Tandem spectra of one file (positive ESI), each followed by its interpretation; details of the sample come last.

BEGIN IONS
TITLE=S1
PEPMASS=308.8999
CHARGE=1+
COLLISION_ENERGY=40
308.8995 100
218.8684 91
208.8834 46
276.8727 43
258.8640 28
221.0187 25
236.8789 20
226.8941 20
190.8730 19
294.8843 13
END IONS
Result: Likely inorganic or metal-containing ion. Retention time: 220 s.

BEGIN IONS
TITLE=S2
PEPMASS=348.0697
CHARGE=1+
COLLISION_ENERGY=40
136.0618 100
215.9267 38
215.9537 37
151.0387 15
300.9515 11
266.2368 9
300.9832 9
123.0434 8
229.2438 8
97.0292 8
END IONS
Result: Tentatively adenosine 5'-monophosphate, Nc1ncnc2c1ncn2C1OC(COP(=O)(O)O)C(O)C1O or a related isomer (C10H14N5O7P, [M+H]+). Retention time: 220 s.
Fragment ions: m/z 97.0292 C5H5O2+
Possible structures for C10H14N5O7P [M+H]+ (probability): adenosine 5'-monophosphate, Nc1ncnc2c1ncn2C1OC(COP(=O)(O)O)C(O)C1O 0.39 | 2'-Adenylic acid, Nc1ncnc2c1ncn2C1OC(CO)C(O)C1OP(=O)(O)O 0.03 | not listed 0.58

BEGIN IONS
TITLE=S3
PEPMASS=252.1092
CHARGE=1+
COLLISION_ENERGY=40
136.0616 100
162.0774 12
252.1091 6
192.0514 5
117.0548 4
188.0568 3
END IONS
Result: Likely Deoxyadenosine, Nc1ncnc2c1ncn2C1CC(O)C(CO)O1 or a close isomer (C10H13N5O3, [M+H]+). Likely class: Purine nucleosides. Retention time: 220 s.
Fragment ions: m/z 136.0616 C5H6N5+ (loss of C5H8O3) | m/z 162.0774 C7H8N5+ (loss of C3H6O3) | m/z 192.0514 C7H6N5O2+ (loss of C3H8O) | m/z 252.1091 precursor

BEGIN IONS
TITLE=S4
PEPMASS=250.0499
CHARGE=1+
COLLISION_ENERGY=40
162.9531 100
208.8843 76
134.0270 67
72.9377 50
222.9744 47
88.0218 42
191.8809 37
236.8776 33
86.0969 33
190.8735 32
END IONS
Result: Likely inorganic or metal-containing ion. The spectrum may be mixed. Retention time: 220 s.

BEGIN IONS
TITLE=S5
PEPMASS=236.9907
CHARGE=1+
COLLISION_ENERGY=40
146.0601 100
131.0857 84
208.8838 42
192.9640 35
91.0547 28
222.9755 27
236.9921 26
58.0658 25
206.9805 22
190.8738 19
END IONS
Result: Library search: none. No confident formula. The spectrum may be mixed. Retention time: 220 s.

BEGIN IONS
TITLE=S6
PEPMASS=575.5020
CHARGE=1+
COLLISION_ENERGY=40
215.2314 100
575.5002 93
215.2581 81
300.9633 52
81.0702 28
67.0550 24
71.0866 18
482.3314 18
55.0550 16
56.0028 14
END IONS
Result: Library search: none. No confident formula. Small ions: 81.0702 C6H9+, 67.0550 C5H7+, 55.0550 C4H7+. Retention time: 220 s.

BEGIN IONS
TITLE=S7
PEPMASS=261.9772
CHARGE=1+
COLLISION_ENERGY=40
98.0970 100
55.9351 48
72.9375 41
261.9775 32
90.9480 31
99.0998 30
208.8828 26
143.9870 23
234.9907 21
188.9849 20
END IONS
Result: Likely inorganic or metal-containing ion. The spectrum may be mixed. Retention time: 220 s.

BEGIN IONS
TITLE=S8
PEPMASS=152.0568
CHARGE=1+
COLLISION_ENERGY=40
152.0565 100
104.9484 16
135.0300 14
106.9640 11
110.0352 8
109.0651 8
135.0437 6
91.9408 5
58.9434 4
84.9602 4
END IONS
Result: Ion formula C5H6N5O+; adduct and structure open. Retention time: 220 s.

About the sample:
Species: Triticum aestivum
Instrument: Thermo Q Exactive HF-X Orbitrap
Sample metadata: extract: 80% methanol; material: grain; method: positive polarity, C18; strain: Zhoumai 22; sample source: wheat grains; chromatography: Reversed phase; Thermo Hypersil GOLD C18 (100 x 2.1mm, 1.9um)
Dataset: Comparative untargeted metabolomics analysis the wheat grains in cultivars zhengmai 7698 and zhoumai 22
